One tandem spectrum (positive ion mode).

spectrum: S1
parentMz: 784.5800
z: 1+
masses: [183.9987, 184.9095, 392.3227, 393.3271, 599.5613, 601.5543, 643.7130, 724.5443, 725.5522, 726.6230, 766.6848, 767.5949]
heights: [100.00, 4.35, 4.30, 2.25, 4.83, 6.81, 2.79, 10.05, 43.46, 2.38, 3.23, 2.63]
label: ["C3H7NO6P+", null, null, null, null, null, null, null, null, null, null, null]
Result: Tentatively the lipid PC 36:3 (C44H82NO8P, [M+H]+). Confidence 0.69. Elutes at 65.6 min.

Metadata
Sample origin: Homo sapiens
Instrument: LTQ Orbitrap Velos
Preparation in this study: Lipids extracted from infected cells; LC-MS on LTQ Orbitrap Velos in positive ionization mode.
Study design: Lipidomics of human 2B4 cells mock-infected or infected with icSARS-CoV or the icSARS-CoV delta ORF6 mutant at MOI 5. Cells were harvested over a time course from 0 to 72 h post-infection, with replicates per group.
Treatment: icSARS-CoV delta ORF6 mutant infection
Material: cells
Method: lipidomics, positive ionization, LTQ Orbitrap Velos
Time: 0 h post-infection
Dose: MOI 5
Strain: 2B4
Study: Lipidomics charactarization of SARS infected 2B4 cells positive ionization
